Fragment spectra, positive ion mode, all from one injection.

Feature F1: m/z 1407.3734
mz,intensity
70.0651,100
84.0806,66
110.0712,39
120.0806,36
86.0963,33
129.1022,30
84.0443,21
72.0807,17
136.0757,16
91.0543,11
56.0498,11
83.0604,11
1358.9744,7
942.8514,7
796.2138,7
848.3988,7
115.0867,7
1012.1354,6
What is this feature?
Small ions: 136.0757 C8H10NO+, 129.1022 C6H13N2O+, 120.0806 C8H10N+, 115.0867 C5H11N2O+, 110.0712 C5H8N3+, 91.0543 C7H7+, 86.0963 C5H12N+, 84.0806 C5H10N+, 84.0443 C4H6NO+, 83.0604 C4H7N2+, 72.0807 C4H10N+, 70.0651 C4H8N+, 56.0498 C3H6N+. Commonly read as 136.0757 (tyrosine immonium), 120.0806 (phenylalanine immonium), 110.0712 (histidine immonium), though other structures fit. Elutes at 5.0 min.

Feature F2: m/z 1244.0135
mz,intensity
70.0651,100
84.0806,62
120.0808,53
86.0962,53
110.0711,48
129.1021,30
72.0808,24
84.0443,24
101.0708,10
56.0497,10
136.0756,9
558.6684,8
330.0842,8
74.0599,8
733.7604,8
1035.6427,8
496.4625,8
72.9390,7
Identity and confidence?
Small ions: 136.0756 C8H10NO+, 129.1021 C6H13N2O+, 120.0808 C8H10N+, 110.0711 C5H8N3+, 101.0708 C4H9N2O+, 86.0962 C5H12N+, 84.0806 C5H10N+, 84.0443 C4H6NO+, 74.0599 C3H8NO+, 72.0808 C4H10N+, 70.0651 C4H8N+, 56.0497 C3H6N+. Commonly read as 120.0808 (phenylalanine immonium), 110.0711 (histidine immonium), 86.0962 (leucine or isoleucine immonium), though other structures fit. Elutes at 5.0 min.

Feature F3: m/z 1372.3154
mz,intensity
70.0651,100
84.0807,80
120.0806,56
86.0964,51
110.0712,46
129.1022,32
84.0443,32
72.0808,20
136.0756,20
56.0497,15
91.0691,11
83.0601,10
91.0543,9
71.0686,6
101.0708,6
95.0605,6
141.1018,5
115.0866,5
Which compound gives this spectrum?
Small ions: 141.1018 C7H13N2O+, 136.0756 C8H10NO+, 129.1022 C6H13N2O+, 120.0806 C8H10N+, 115.0866 C5H11N2O+, 110.0712 C5H8N3+, 101.0708 C4H9N2O+, 95.0605 C5H7N2+, 91.0543 C7H7+, 86.0964 C5H12N+, 84.0807 C5H10N+, 84.0443 C4H6NO+, 83.0601 C4H7N2+, 72.0808 C4H10N+, 70.0651 C4H8N+, 56.0497 C3H6N+. Commonly read as 136.0756 (tyrosine immonium), 120.0806 (phenylalanine immonium), 110.0712 (histidine immonium), though other structures fit. Elutes at 5.0 min.

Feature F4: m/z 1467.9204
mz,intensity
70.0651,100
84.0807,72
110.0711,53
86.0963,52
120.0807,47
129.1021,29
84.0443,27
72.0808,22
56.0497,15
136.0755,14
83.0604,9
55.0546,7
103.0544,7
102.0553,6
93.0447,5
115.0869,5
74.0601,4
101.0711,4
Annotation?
Small ions: 136.0755 C8H10NO+, 129.1021 C6H13N2O+, 120.0807 C8H10N+, 115.0869 C5H11N2O+, 110.0711 C5H8N3+, 103.0544 C8H7+, 102.0553 C4H8NO2+, 93.0447 C5H5N2+, 86.0963 C5H12N+, 84.0807 C5H10N+, 84.0443 C4H6NO+, 83.0604 C4H7N2+, 72.0808 C4H10N+, 70.0651 C4H8N+, 56.0497 C3H6N+, 55.0546 C4H7+. Commonly read as 120.0807 (phenylalanine immonium), 110.0711 (histidine immonium), 86.0963 (leucine or isoleucine immonium), though other structures fit. Elutes at 5.0 min.

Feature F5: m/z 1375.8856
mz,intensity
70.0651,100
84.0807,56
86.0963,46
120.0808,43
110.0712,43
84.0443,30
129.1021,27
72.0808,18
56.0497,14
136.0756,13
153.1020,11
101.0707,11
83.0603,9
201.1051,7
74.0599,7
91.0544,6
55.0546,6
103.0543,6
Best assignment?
Small ions: 153.1020 C8H13N2O+, 136.0756 C8H10NO+, 129.1021 C6H13N2O+, 120.0808 C8H10N+, 110.0712 C5H8N3+, 103.0543 C8H7+, 101.0707 C4H9N2O+, 91.0544 C7H7+, 86.0963 C5H12N+, 84.0807 C5H10N+, 84.0443 C4H6NO+, 83.0603 C4H7N2+, 74.0599 C3H8NO+, 72.0808 C4H10N+, 70.0651 C4H8N+, 56.0497 C3H6N+, 55.0546 C4H7+. Commonly read as 120.0808 (phenylalanine immonium), 110.0712 (histidine immonium), 86.0963 (leucine or isoleucine immonium), though other structures fit. Elutes at 5.0 min.

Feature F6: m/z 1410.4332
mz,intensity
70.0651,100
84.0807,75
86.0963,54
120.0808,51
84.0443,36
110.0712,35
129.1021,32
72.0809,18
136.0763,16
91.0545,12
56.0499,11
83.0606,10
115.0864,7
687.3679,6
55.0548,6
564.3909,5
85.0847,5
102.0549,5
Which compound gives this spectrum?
Small ions: 129.1021 C6H13N2O+, 120.0808 C8H10N+, 115.0864 C5H11N2O+, 110.0712 C5H8N3+, 91.0545 C7H7+, 86.0963 C5H12N+, 84.0807 C5H10N+, 84.0443 C4H6NO+, 83.0606 C4H7N2+, 72.0809 C4H10N+, 70.0651 C4H8N+, 56.0499 C3H6N+, 55.0548 C4H7+. Commonly read as 120.0808 (phenylalanine immonium), 110.0712 (histidine immonium), 86.0963 (leucine or isoleucine immonium), though other structures fit. Elutes at 4.9 min.

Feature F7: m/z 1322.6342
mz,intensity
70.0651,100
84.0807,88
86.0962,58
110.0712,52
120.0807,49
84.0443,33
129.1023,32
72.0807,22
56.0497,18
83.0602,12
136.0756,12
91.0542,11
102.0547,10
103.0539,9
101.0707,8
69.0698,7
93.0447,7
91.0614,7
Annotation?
Small ions: 136.0756 C8H10NO+, 129.1023 C6H13N2O+, 120.0807 C8H10N+, 110.0712 C5H8N3+, 103.0539 C8H7+, 102.0547 C4H8NO2+, 101.0707 C4H9N2O+, 93.0447 C5H5N2+, 91.0542 C7H7+, 86.0962 C5H12N+, 84.0807 C5H10N+, 84.0443 C4H6NO+, 83.0602 C4H7N2+, 72.0807 C4H10N+, 70.0651 C4H8N+, 69.0698 C5H9+, 56.0497 C3H6N+. Commonly read as 120.0807 (phenylalanine immonium), 110.0712 (histidine immonium), 86.0962 (leucine or isoleucine immonium), though other structures fit. Elutes at 4.9 min.

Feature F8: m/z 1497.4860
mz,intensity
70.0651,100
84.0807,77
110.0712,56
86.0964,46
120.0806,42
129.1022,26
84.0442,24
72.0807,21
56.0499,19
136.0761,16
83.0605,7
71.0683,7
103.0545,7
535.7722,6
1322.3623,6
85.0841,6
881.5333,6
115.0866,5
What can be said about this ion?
Small ions: 136.0761 C8H10NO+, 129.1022 C6H13N2O+, 120.0806 C8H10N+, 115.0866 C5H11N2O+, 110.0712 C5H8N3+, 103.0545 C8H7+, 86.0964 C5H12N+, 84.0807 C5H10N+, 84.0442 C4H6NO+, 83.0605 C4H7N2+, 72.0807 C4H10N+, 70.0651 C4H8N+, 56.0499 C3H6N+. Commonly read as 136.0761 (tyrosine immonium), 120.0806 (phenylalanine immonium), 110.0712 (histidine immonium), though other structures fit. Elutes at 5.0 min.

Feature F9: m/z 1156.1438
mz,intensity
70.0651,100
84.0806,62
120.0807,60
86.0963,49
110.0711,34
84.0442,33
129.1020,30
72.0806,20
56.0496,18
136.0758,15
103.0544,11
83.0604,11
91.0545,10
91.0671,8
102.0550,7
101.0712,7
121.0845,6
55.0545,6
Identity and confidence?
Small ions: 136.0758 C8H10NO+, 129.1020 C6H13N2O+, 120.0807 C8H10N+, 110.0711 C5H8N3+, 103.0544 C8H7+, 102.0550 C4H8NO2+, 101.0712 C4H9N2O+, 91.0545 C7H7+, 86.0963 C5H12N+, 84.0806 C5H10N+, 84.0442 C4H6NO+, 83.0604 C4H7N2+, 72.0806 C4H10N+, 70.0651 C4H8N+, 56.0496 C3H6N+, 55.0545 C4H7+. Commonly read as 120.0807 (phenylalanine immonium), 110.0711 (histidine immonium), 86.0963 (leucine or isoleucine immonium), though other structures fit. Elutes at 4.9 min.

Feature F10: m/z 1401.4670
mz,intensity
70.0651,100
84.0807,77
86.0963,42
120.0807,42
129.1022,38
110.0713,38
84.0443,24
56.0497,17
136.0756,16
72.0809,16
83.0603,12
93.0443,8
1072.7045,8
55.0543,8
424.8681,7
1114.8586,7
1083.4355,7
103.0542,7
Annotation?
Small ions: 136.0756 C8H10NO+, 129.1022 C6H13N2O+, 120.0807 C8H10N+, 110.0713 C5H8N3+, 103.0542 C8H7+, 93.0443 C5H5N2+, 86.0963 C5H12N+, 84.0807 C5H10N+, 84.0443 C4H6NO+, 83.0603 C4H7N2+, 72.0809 C4H10N+, 70.0651 C4H8N+, 56.0497 C3H6N+, 55.0543 C4H7+. Commonly read as 136.0756 (tyrosine immonium), 120.0807 (phenylalanine immonium), 110.0713 (histidine immonium), though other structures fit. Elutes at 5.0 min.

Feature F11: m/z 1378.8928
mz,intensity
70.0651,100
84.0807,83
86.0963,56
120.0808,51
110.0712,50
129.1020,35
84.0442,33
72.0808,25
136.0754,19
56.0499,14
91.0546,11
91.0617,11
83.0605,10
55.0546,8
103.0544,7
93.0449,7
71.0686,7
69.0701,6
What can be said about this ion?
Small ions: 136.0754 C8H10NO+, 129.1020 C6H13N2O+, 120.0808 C8H10N+, 110.0712 C5H8N3+, 103.0544 C8H7+, 93.0449 C5H5N2+, 91.0546 C7H7+, 86.0963 C5H12N+, 84.0807 C5H10N+, 84.0442 C4H6NO+, 83.0605 C4H7N2+, 72.0808 C4H10N+, 70.0651 C4H8N+, 69.0701 C5H9+, 56.0499 C3H6N+, 55.0546 C4H7+. Commonly read as 136.0754 (tyrosine immonium), 120.0808 (phenylalanine immonium), 110.0712 (histidine immonium), though other structures fit. Elutes at 4.9 min.

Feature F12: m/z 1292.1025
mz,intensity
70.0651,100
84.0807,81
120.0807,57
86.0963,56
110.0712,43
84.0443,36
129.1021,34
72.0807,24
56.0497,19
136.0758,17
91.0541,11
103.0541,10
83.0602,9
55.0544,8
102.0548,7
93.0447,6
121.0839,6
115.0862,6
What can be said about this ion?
Small ions: 136.0758 C8H10NO+, 129.1021 C6H13N2O+, 120.0807 C8H10N+, 115.0862 C5H11N2O+, 110.0712 C5H8N3+, 103.0541 C8H7+, 102.0548 C4H8NO2+, 93.0447 C5H5N2+, 91.0541 C7H7+, 86.0963 C5H12N+, 84.0807 C5H10N+, 84.0443 C4H6NO+, 83.0602 C4H7N2+, 72.0807 C4H10N+, 70.0651 C4H8N+, 56.0497 C3H6N+, 55.0544 C4H7+. Commonly read as 136.0758 (tyrosine immonium), 120.0807 (phenylalanine immonium), 110.0712 (histidine immonium), though other structures fit. Elutes at 4.9 min.

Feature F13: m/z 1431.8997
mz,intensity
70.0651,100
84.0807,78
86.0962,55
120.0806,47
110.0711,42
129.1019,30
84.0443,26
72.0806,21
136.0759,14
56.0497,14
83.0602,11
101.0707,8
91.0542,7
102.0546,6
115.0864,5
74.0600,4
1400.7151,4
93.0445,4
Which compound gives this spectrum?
Small ions: 136.0759 C8H10NO+, 129.1019 C6H13N2O+, 120.0806 C8H10N+, 110.0711 C5H8N3+, 102.0546 C4H8NO2+, 101.0707 C4H9N2O+, 91.0542 C7H7+, 86.0962 C5H12N+, 84.0807 C5H10N+, 84.0443 C4H6NO+, 83.0602 C4H7N2+, 72.0806 C4H10N+, 70.0651 C4H8N+, 56.0497 C3H6N+. Commonly read as 120.0806 (phenylalanine immonium), 110.0711 (histidine immonium), 86.0962 (leucine or isoleucine immonium), though other structures fit. Elutes at 4.9 min.

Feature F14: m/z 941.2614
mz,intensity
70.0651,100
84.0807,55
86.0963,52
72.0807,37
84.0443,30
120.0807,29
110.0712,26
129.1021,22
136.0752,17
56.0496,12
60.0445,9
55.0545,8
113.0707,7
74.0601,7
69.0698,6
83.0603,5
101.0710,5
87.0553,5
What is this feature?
Small ions: 136.0752 C8H10NO+, 129.1021 C6H13N2O+, 120.0807 C8H10N+, 113.0707 C5H9N2O+, 110.0712 C5H8N3+, 86.0963 C5H12N+, 84.0807 C5H10N+, 84.0443 C4H6NO+, 83.0603 C4H7N2+, 74.0601 C3H8NO+, 72.0807 C4H10N+, 70.0651 C4H8N+, 69.0698 C5H9+, 60.0445 C2H6NO+, 56.0496 C3H6N+, 55.0545 C4H7+. Commonly read as 136.0752 (tyrosine immonium), 120.0807 (phenylalanine immonium), 110.0712 (histidine immonium), though other structures fit. Elutes at 4.9 min.

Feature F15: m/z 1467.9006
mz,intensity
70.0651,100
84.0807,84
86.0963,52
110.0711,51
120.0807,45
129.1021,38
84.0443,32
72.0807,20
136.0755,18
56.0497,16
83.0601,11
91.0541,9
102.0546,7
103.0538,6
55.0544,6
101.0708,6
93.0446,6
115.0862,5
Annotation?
Small ions: 136.0755 C8H10NO+, 129.1021 C6H13N2O+, 120.0807 C8H10N+, 115.0862 C5H11N2O+, 110.0711 C5H8N3+, 103.0538 C8H7+, 102.0546 C4H8NO2+, 101.0708 C4H9N2O+, 93.0446 C5H5N2+, 91.0541 C7H7+, 86.0963 C5H12N+, 84.0807 C5H10N+, 84.0443 C4H6NO+, 83.0601 C4H7N2+, 72.0807 C4H10N+, 70.0651 C4H8N+, 56.0497 C3H6N+, 55.0544 C4H7+. Commonly read as 136.0755 (tyrosine immonium), 120.0807 (phenylalanine immonium), 110.0711 (histidine immonium), though other structures fit. Elutes at 4.9 min.

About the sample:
Sample origin: Mus musculus
Mass spectrometer: Q Exactive
Extract: 70% methanol
Genotype: Baat knockout
Material: kidney
Dataset: BAAT knockout mouse metabolome
